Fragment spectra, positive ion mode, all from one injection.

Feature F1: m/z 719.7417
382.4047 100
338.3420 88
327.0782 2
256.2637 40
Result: Candidate ion formulas, none certain: C47H95N2O2+ 0.42. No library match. Elutes at 6.1 min.

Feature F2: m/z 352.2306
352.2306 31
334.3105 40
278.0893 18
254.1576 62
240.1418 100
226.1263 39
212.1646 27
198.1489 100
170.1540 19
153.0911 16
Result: Candidate ion formulas, none certain: C20H34NO2S+ 0.54. If right, neutral C20H33NO2S, [M+H]+. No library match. Elutes at 5.4 min.

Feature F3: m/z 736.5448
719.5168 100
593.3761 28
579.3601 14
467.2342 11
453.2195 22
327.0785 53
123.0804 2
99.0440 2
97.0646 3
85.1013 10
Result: Mass differences fit NH3 to 719.5168. Low-mass fragments fit 85.1013 C6H13+. Candidate ion formulas, none certain: C39H75N3NaO8+ 0.21; C45H74N3O3S+ 0.10. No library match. Elutes at 6.4 min.

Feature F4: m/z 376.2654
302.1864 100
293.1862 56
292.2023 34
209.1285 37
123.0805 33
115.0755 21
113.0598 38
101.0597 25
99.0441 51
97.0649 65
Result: Low-mass fragments fit 115.0755 C6H11O2+, 97.0649 C6H9O+. No confident formula. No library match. Elutes at 6.0 min.

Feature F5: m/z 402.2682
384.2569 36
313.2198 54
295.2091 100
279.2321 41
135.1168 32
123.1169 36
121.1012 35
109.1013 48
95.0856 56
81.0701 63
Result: Mass differences fit H2O to 384.2569. Ion formula probably C21H40NO4S+. Estimated probability 0.57. Elutes at 5.5 min.

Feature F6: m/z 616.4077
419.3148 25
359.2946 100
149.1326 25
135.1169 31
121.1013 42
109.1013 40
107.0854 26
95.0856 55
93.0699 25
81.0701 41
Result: Low-mass fragments fit 135.1169 C10H15+, 121.1013 C9H13+, 109.1013 C8H13+, 95.0856 C7H11+, 81.0701 C6H9+. Candidate ion formulas, none certain: C32H58NO10+ 0.13. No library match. Elutes at 5.7 min.

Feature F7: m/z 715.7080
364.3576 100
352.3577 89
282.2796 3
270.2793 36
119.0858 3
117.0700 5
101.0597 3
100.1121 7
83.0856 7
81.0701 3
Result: Low-mass fragments fit 117.0700 C9H9+, 100.1121 C6H14N+, 83.0856 C6H11+. Candidate ion formulas, none certain: C47H91N2O2+ 0.58. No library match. Elutes at 6.2 min.

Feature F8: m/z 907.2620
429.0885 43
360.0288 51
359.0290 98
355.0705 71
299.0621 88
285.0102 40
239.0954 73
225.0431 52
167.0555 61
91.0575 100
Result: Likely siloxane background ion. Estimated probability 0.95. Elutes at 7.3 min.

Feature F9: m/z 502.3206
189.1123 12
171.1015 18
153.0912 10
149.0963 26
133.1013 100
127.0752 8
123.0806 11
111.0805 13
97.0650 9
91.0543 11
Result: Low-mass fragments fit 149.0963 C10H13O+, 133.1013 C10H13+, 111.0805 C7H11O+, 97.0650 C6H9O+, 91.0543 C7H7+. Candidate ion formulas, none certain: C26H48NO6S+ 0.71. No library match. Elutes at 7.0 min.

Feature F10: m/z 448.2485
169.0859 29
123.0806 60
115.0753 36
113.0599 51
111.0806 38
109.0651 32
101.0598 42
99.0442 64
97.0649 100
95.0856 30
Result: Low-mass fragments fit 113.0599 C6H9O2+, 111.0806 C7H11O+, 101.0598 C5H9O2+, 99.0442 C5H7O2+, 97.0649 C6H9O+. Candidate ion formulas, none certain: C28H34NO4+ 0.81. If right, neutral C28H33NO4, [M+H]+. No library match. Elutes at 7.1 min.

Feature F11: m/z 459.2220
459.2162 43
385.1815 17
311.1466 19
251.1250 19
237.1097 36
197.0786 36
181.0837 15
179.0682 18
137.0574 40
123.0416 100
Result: Likely magnesium adduct ion: MgC16H38N3O8Cl+. Estimated probability 0.57. Elutes at 6.0 min.

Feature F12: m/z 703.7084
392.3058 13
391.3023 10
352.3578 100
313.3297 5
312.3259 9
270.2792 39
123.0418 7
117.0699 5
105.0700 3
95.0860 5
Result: Possibly a dimer of the ion at 352.3578. Low-mass fragments fit 95.0860 C7H11+. Candidate ion formulas, none certain: C46H91N2O2+ 0.14. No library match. Elutes at 6.2 min.

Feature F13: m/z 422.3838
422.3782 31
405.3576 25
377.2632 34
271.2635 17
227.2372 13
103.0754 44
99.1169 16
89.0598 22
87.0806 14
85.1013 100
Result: Mass differences fit NH3 to 405.3576. C23H52NO5+; most likely C23H48O5 as [M+NH4]+. No structure assigned. Estimated probability 0.90. Elutes at 5.8 min.
Possible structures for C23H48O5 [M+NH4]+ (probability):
- CCCCCCCCCCCCOCCOCC(C)OCC(C)OCC(C)O (in silico) (0.17)
- none of these (0.83)

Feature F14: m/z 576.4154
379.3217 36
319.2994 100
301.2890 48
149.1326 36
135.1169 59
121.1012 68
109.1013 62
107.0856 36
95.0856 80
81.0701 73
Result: Low-mass fragments fit 135.1169 C10H15+, 121.1012 C9H13+, 109.1013 C8H13+, 95.0856 C7H11+, 81.0701 C6H9+. Candidate ion formulas, none certain: C36H54N3O3+ 0.14. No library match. Elutes at 5.5 min.

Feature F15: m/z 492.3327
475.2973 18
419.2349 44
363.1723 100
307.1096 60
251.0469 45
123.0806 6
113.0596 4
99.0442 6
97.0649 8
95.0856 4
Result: Low-mass fragments fit 99.0442 C5H7O2+, 97.0649 C6H9O+. No confident formula. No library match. Elutes at 5.8 min.

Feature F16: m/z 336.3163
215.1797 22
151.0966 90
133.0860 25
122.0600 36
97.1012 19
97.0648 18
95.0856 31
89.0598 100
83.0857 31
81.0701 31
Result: Low-mass fragments fit 97.1012 C7H13+, 95.0856 C7H11+, 89.0598 C4H9O2+, 83.0857 C6H11+, 81.0701 C6H9+. Possible markers: 89.0598 (polyethylene glycol unit). No confident formula. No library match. Elutes at 5.5 min.

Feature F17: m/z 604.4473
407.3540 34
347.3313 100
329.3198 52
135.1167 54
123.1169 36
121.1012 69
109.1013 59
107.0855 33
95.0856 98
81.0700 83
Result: Low-mass fragments fit 135.1167 C10H15+, 121.1012 C9H13+, 109.1013 C8H13+, 95.0856 C7H11+, 81.0700 C6H9+. Candidate ion formulas, none certain: C38H58N3O3+ 0.12. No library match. Elutes at 5.7 min.

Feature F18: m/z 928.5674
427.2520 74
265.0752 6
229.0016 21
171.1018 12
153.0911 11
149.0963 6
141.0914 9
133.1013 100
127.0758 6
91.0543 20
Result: Low-mass fragments fit 171.1018 C9H15O3+, 149.0963 C10H13O+, 141.0914 C8H13O2+, 133.1013 C10H13+, 91.0543 C7H7+. Possible markers: 91.0543 (benzyl or tropylium). No confident formula. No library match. Elutes at 7.0 min.

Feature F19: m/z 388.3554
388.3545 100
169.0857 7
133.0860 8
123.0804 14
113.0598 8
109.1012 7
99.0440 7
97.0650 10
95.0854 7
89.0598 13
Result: Low-mass fragments fit 133.0860 C6H13O3+, 109.1012 C8H13+, 97.0650 C6H9O+, 95.0854 C7H11+, 89.0598 C4H9O2+. Possible markers: 133.0860 (polyethylene glycol unit), 89.0598 (polyethylene glycol unit). No confident formula. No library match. Elutes at 6.4 min.

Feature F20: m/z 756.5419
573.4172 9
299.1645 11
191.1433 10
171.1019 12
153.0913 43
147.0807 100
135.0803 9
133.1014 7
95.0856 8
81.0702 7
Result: C45H74NO8+; most likely C45H70O8 as [M+NH4]+. No structure assigned. Estimated probability 0.83. Elutes at 7.1 min.

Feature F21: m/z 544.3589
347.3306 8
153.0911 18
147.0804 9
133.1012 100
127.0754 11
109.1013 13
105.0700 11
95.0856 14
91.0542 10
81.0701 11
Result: Low-mass fragments fit 133.1012 C10H13+, 109.1013 C8H13+, 105.0700 C8H9+, 95.0856 C7H11+, 81.0701 C6H9+. Candidate ion formulas, none certain: C27H50N3O8+ 0.23. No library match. Elutes at 5.8 min.

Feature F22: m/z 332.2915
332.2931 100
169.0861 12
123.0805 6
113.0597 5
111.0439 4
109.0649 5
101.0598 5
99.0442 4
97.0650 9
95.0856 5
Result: Low-mass fragments fit 109.0649 C7H9O+, 101.0598 C5H9O2+, 99.0442 C5H7O2+, 97.0650 C6H9O+, 95.0856 C7H11+. No confident formula. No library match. Elutes at 6.0 min.

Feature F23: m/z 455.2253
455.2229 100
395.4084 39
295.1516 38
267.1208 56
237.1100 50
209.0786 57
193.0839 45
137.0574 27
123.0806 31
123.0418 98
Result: C21H36NaO9+; most likely C21H36O9 as [M+Na]+. No structure assigned. Estimated probability 0.89. Elutes at 7.2 min.

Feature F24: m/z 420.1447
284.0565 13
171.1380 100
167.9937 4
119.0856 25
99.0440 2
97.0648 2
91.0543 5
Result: Low-mass fragments fit 119.0856 C9H11+. Candidate ion formulas, none certain: C24H22NO6+ 0.88. If right, neutral C24H21NO6, [M+H]+. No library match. Elutes at 5.7 min.

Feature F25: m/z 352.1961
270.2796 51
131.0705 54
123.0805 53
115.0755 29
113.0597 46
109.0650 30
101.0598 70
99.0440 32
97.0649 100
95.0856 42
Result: C15H30NO8+; most likely C15H26O8 as [M+NH4]+. No structure assigned. Estimated probability 0.87. Elutes at 6.4 min.

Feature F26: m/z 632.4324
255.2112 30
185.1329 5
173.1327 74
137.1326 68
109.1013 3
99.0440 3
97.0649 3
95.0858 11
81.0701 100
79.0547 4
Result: Low-mass fragments fit 173.1327 C13H17+, 137.1326 C10H17+, 95.0858 C7H11+, 81.0701 C6H9+. Candidate ion formulas, none certain: C40H58NO5+ 0.33. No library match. Elutes at 6.4 min.

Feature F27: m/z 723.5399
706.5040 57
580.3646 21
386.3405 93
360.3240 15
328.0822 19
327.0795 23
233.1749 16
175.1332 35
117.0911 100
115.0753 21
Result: Low-mass fragments fit 117.0911 C6H13O2+. No confident formula. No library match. Elutes at 6.1 min.

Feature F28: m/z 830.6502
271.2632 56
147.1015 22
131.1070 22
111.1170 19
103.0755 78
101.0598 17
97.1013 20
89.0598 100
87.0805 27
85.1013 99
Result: C43H92NO13+; most likely C43H88O13 as [M+NH4]+. No structure assigned. Estimated probability 0.89. Elutes at 6.0 min.

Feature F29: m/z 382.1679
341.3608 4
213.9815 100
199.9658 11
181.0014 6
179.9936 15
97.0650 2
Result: Candidate ion formulas, none certain: C19H28NO5S+ 0.77. If right, neutral C19H27NO5S, [M+H]+. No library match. Elutes at 6.5 min.

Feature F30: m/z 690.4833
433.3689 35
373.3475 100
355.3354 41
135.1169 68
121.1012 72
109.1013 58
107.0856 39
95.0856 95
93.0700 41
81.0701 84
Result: Low-mass fragments fit 135.1169 C10H15+, 121.1012 C9H13+, 109.1013 C8H13+, 95.0856 C7H11+, 81.0701 C6H9+. Candidate ion formulas, none certain: C40H69NO6P+ 0.20. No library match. Elutes at 5.6 min.

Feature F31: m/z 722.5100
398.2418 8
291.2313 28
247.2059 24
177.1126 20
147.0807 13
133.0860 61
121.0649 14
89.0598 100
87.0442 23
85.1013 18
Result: Tentatively CCCCCCCCCc1ccc(OCCOCCOCCOCCOCCOCCOCCOCCOCCOCCOCCO)cc1 or a related isomer (C37H68O12, [M+NH4]+). Likely class: Phenol ethers. Estimated probability 0.52. Elutes at 5.4 min.
Possible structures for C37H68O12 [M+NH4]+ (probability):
- CCCCCCCCCc1ccc(OCCOCCOCCOCCOCCOCCOCCOCCOCCOCCOCCO)cc1 (0.34)
- CCCCCCC(C)(C)c1ccc(OCCOCCOCCOCCOCCOCCOCCOCCOCCOCCOCCO)cc1 (0.09)
- CCC(C)CCC(CC)c1ccc(OCCOCCOCCOCCOCCOCCOCCOCCOCCOCCOCCO)cc1 (0.04)
- none of these (0.53)

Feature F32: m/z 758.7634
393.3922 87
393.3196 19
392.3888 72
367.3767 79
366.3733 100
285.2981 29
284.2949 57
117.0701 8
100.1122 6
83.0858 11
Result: Low-mass fragments fit 117.0701 C9H9+, 100.1122 C6H14N+, 83.0858 C6H11+. No confident formula. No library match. Elutes at 6.4 min.

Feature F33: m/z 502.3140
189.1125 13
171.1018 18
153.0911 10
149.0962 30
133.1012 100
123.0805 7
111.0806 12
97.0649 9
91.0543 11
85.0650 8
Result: [M+NH4]+ of C29H40O6, probably CCCc1ccc(C2OC(C(O)CO)C3OC(c4ccc(CCC)cc4)OC(CCC)C3O2)cc1. Likely class: Benzene and substituted derivatives. Estimated probability 0.79. Elutes at 6.4 min.
Possible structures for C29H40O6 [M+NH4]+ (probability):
- CCCc1ccc(C2OC(C(O)CO)C3OC(c4ccc(CCC)cc4)OC(CCC)C3O2)cc1 (0.79)
- none of these (0.21)

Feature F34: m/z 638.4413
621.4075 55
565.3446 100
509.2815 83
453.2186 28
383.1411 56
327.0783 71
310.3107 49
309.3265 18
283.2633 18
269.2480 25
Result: No confident formula. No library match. Elutes at 7.3 min.

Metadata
Sample origin: Marinobacter
Mass spectrometer: Q Exactive
Preparation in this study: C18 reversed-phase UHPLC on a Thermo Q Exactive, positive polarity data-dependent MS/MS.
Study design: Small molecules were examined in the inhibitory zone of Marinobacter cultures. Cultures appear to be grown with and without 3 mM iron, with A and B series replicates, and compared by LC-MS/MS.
Treatment: iron 3 mM
Study: Bacterial inhibitory zone exp 20190118
Keywords: bacteria
MassIVE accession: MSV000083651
